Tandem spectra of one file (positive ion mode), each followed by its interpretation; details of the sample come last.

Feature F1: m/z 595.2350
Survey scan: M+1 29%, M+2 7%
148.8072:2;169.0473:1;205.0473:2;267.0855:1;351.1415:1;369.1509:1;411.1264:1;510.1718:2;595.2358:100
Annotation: Ion C27H40NaO13+, likely [M+Na]+ of C27H40O13; structure open. Estimated probability 0.94. Retention time: 6.1 min. Energy setting: 60.
Assigned peaks: 595.2358 C27H40NaO13+ (precursor); 411.1264 C17H24NaO10+ (loss of C10H16O3); 369.1509 C16H26NaO8+; 351.1415 C16H24NaO7+; 267.0855 C13H15O6+; 205.0473 C9H10NaO4+; 169.0473 C6H10NaO4+

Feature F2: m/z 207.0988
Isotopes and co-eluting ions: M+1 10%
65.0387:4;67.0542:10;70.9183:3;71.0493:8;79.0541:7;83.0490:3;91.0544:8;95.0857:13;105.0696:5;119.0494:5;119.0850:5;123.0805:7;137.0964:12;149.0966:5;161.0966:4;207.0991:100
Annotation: Ion C10H16NaO3+, likely [M+Na]+ of C10H16O3; structure open. This ion alone may not settle the call. Estimated probability 0.86. Retention time: 6.2 min. Energy setting: 60.
Assigned peaks: 207.0991 C10H16NaO3+ (precursor); 149.0966 C10H13O+ (loss of H3NaO2); 137.0964 C9H13O+ (loss of CH3NaO2); 123.0805 C8H11O+ (loss of C2H5NaO2); 119.0850 C9H11+ (loss of CH5NaO3); 119.0494 C8H7O+ (loss of C2H9NaO2); 105.0696 C8H9+ (loss of C2H7NaO3); 95.0857 C7H11+ (loss of C3H5NaO3); 91.0544 C7H7+ (loss of C3H9NaO3); 83.0490 C5H7O+ (loss of C5H9NaO2); 79.0541 C6H7+ (loss of C4H9NaO3); 71.0493 C4H7O+ (loss of C6H9NaO2); 67.0542 C5H7+ (loss of C5H9NaO3); 65.0387 C5H5+ (loss of C5H11NaO3)

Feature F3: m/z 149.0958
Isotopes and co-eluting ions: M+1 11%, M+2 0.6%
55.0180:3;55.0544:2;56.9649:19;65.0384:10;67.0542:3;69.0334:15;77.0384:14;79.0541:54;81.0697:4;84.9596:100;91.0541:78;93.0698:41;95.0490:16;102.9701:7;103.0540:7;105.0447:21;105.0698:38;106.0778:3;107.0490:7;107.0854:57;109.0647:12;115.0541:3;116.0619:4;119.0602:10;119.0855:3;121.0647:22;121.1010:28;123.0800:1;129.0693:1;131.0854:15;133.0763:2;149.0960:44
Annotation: The ion is C10H13O+. Estimated probability 0.98. Retention time: 6.2 min. Energy setting: 60.
Assigned peaks: 149.0960 C10H13O+ (precursor); 131.0854 C10H11+ (loss of H2O); 121.1010 C9H13+ (loss of CO); 121.0647 C8H9O+ (loss of C2H4); 109.0647 C7H9O+ (loss of C3H4); 107.0854 C8H11+ (loss of C2H2O); 107.0490 C7H7O+ (loss of C3H6); 105.0698 C8H9+ (loss of C2H4O); 103.0540 C8H7+ (loss of C2H6O); 95.0490 C6H7O+ (loss of C4H6); 93.0698 C7H9+ (loss of C3H4O); 91.0541 C7H7+ (loss of C3H6O); 79.0541 C6H7+ (loss of C4H6O); 77.0384 C6H5+ (loss of C4H8O); 69.0334 C4H5O+ (loss of C6H8); 65.0384 C5H5+ (loss of C5H8O)

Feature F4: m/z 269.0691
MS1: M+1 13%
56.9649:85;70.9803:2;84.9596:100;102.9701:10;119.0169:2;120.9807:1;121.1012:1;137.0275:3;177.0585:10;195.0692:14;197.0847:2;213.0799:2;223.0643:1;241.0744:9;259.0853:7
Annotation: Probably not a sample metabolite as such: calcium adduct ion, CaC11H17O5+. Estimated probability 0.94. Retention time: 6.2 min. Energy setting: 60.

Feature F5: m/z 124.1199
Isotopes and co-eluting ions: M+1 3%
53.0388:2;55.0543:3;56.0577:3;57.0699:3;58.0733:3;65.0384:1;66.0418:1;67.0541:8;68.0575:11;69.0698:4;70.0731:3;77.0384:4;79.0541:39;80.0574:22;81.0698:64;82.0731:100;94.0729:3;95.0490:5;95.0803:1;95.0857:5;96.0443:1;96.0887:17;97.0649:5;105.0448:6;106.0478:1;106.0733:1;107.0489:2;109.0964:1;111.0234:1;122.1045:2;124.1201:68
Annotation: Mass differences fit C2H4 to 96.0887, C3H6 to 82.0731, C4H8 to 68.0575. Retention time: 6.2 min. Energy setting: 60.

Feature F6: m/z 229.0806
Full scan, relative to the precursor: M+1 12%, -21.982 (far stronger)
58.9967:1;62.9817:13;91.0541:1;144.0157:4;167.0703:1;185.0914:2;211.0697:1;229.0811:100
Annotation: Mass differences fit CO2 to 185.0914. Fragments with one fitting formula: 91.0541 C7H7+. Retention time: 6.2 min. Energy setting: 60.

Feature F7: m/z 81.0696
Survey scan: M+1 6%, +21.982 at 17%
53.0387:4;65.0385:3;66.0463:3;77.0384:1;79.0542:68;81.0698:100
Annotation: The ion is C6H9+. Retention time: 6.2 min. Energy setting: 60.

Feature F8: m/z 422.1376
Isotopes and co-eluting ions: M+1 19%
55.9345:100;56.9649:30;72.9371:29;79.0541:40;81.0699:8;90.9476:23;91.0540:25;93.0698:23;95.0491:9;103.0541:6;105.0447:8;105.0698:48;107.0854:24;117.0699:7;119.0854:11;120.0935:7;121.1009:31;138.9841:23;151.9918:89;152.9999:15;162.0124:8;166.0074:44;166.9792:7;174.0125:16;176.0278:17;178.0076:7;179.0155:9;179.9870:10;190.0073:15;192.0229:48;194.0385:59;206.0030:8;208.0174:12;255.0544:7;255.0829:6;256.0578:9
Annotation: Probably not a sample metabolite as such: iron adduct ion, FeC18H28N3O5+. Estimated probability 0.64. Retention time: 6.2 min. Energy setting: 60.

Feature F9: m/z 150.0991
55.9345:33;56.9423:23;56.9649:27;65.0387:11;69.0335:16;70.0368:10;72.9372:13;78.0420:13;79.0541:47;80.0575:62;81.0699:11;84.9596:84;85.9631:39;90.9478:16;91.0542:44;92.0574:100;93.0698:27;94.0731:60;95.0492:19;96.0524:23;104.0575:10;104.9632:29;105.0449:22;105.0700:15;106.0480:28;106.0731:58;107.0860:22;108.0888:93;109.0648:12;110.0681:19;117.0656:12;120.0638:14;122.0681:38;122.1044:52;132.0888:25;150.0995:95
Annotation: The ion is C10H13O+. The selected precursor is its M+1 isotope peak. Retention time: 6.2 min. Energy setting: 60.

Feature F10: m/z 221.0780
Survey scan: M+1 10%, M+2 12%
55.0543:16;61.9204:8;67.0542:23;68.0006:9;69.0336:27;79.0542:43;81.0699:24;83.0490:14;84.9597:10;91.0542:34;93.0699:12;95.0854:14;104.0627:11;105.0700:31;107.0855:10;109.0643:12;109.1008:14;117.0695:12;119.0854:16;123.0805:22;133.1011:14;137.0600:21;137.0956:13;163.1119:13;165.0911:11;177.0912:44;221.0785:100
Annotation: Ion C10H14NaO4+, likely [M+Na]+ of C10H14O4; structure open. This ion alone may not settle the call. Estimated probability 0.92. Retention time: 6.2 min. Energy setting: 60.
Assigned peaks: 221.0785 C10H14NaO4+ (precursor); 137.0956 C9H13O+ (loss of CHNaO3); 137.0600 C8H9O2+ (loss of C2H5NaO2); 123.0805 C8H11O+ (loss of C2H3NaO3); 119.0854 C9H11+ (loss of CH3NaO4); 117.0695 C9H9+ (loss of CH5NaO4); 109.1008 C8H13+ (loss of C2HNaO4); 109.0643 C7H9O+ (loss of C3H5NaO3); 107.0855 C8H11+ (loss of C2H3NaO4); 105.0700 C8H9+ (loss of C2H5NaO4); 104.0627 C8H8+•; 95.0854 C7H11+ (loss of C3H3NaO4); 93.0699 C7H9+ (loss of C3H5NaO4); 91.0542 C7H7+ (loss of C3H7NaO4); 83.0490 C5H7O+ (loss of C5H7NaO3); 81.0699 C6H9+ (loss of C4H5NaO4); 79.0542 C6H7+ (loss of C4H7NaO4); 69.0336 C4H5O+ (loss of C6H9NaO3); 67.0542 C5H7+ (loss of C5H7NaO4); 55.0543 C4H7+ (loss of C6H7NaO4)

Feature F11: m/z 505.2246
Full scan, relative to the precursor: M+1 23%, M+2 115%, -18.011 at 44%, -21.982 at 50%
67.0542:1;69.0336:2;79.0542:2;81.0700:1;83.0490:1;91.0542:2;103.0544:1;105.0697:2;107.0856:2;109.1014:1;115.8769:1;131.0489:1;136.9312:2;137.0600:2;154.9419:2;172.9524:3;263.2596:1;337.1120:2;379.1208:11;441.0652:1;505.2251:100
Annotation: Best ion formula, uncertain: C21H38NaO12+. This ion alone may not settle the call. Estimated probability 0.83. Retention time: 6.2 min. Energy setting: 60.
Assigned peaks: 505.2251 C21H38NaO12+ (precursor); 379.1208 C13H24NaO11+ (loss of C8H14O); 337.1120 C13H21O10+ (loss of C8H17NaO2); 137.0600 C8H9O2+; 131.0489 C9H7O+; 109.1014 C8H13+; 107.0856 C8H11+; 105.0697 C8H9+; 103.0544 C8H7+; 91.0542 C7H7+; 83.0490 C5H7O+; 81.0700 C6H9+; 79.0542 C6H7+; 69.0336 C4H5O+; 67.0542 C5H7+

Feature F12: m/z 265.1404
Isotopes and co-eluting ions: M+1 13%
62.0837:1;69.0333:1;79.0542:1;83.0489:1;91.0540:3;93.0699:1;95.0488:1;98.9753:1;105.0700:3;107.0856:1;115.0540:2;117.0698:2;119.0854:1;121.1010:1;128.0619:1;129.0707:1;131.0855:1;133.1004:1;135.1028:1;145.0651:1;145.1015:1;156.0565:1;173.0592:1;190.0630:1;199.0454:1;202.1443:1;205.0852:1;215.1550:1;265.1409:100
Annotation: Formula candidates: C13H22NaO4+ (score 0.13, explains 75%). Fragments with one fitting formula: 121.1010 C9H13+, 107.0856 C8H11+, 95.0488 C6H7O+, 93.0699 C7H9+, 83.0489 C5H7O+, 79.0542 C6H7+, 69.0333 C4H5O+. Retention time: 6.2 min. Energy setting: 60.

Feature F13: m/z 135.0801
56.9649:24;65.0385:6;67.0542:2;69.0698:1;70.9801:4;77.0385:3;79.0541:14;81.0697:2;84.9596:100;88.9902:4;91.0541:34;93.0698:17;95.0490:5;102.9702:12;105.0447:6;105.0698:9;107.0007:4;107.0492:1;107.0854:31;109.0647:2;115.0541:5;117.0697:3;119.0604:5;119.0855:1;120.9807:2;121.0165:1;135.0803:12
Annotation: The ion is C9H11O+. May be an in-source fragment. Much of the strong signal is not assigned to this ion. The spectrum may be mixed. Retention time: 6.3 min. Energy setting: 60.

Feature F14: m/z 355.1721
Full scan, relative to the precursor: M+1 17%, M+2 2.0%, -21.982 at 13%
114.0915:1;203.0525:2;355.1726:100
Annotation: Ion C16H28NaO7+, likely [M+Na]+ of C16H28O7; structure open. Class: Prenol lipids. This ion alone may not settle the call. Estimated probability 0.89. Retention time: 6.3 min. Energy setting: 60.
Assigned peaks: 355.1726 C16H28NaO7+ (precursor); 203.0525 C6H12NaO6+ (loss of C10H16O)

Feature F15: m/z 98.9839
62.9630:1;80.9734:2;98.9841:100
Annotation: Likely inorganic or metal-containing ion. A better scan would help confirm this. Estimated probability 0.78. Retention time: 6.3 min. Energy setting: 60.

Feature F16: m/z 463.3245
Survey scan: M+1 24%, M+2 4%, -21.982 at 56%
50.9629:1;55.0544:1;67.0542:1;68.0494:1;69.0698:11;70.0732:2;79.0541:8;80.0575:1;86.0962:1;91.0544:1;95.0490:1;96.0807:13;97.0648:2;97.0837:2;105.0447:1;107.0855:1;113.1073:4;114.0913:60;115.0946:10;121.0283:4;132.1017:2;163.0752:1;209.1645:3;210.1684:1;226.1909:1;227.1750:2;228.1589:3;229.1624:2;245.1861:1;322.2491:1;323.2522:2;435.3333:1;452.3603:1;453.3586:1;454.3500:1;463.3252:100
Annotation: Fragments with one fitting formula: 114.0913 C6H12NO+, 113.1073 C6H13N2+, 96.0807 C6H10N+, 79.0541 C6H7+, 69.0698 C5H9+. Retention time: 6.3 min. Energy setting: 60.

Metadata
Source: Quercus ilex
Instrument: Thermo Q Exactive Orbitrap
Study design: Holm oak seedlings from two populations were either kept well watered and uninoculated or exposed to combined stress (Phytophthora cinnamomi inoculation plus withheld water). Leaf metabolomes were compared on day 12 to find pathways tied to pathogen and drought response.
Method: positive mode
Time: day 12
Treatment: control (watered, not inoculated)
Material: leaf
This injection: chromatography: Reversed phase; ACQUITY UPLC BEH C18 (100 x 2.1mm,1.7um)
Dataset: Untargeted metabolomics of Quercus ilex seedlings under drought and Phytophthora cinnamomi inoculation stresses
